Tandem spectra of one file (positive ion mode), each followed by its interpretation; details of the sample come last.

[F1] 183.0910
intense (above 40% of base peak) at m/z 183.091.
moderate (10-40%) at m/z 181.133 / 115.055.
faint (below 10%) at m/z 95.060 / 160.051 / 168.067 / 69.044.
Ion formula probably C12H11N2+. Estimated probability 0.66. tR 3.8 min.
Candidates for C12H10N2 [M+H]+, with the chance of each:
Harman, Cc1nccc2c1[nH]c1ccccc12 41%
not listed 59%
Fragment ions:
69.044: C3H5N2+
95.060: C5H7N2+
115.055: C9H7+
183.091: C12H11N2+ (precursor)

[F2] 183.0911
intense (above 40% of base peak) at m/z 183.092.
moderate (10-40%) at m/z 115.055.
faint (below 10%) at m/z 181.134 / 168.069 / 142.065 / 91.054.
[M+H]+ of C12H10N2; best candidate, uncertain: Harman, Cc1nccc2c1[nH]c1ccccc12. Estimated probability 0.63. tR 4.1 min.
Candidates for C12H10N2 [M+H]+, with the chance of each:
Harman, Cc1nccc2c1[nH]c1ccccc12 63%
Marinoquinoline A, Cc1nc2ccccc2c2cc[nH]c12 7%
not listed 30%
Fragment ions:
91.054: C7H7+
115.055: C9H7+
142.065: C10H8N+
183.092: C12H11N2+ (precursor)

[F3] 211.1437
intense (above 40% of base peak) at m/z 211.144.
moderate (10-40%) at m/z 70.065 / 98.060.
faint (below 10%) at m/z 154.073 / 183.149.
Tentatively Cyclo(proline-leucine), CC(C)CC1NC(=O)C2CCCN2C1=O or a related isomer (C11H18N2O2, [M+H]+). Estimated probability 0.63. tR 4.1 min.
Candidates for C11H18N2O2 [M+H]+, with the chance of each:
Cyclo(proline-leucine), CC(C)CC1NC(=O)C2CCCN2C1=O 63%
not listed 37%
Fragment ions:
70.065: C4H8N+
98.060: C5H8NO+
183.149: C10H19N2O+
211.144: C11H19N2O2+ (precursor)

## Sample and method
Organism: Burkholderia cenocepacia
MS platform: impact II
Extract: ethyl acetate liquid-liquid
Strain: K56-2
Time: 48 h
Dose: 30 uM
Medium: LB
Project: Burkholderia trimethoprim SCFM2vsLB
MassIVE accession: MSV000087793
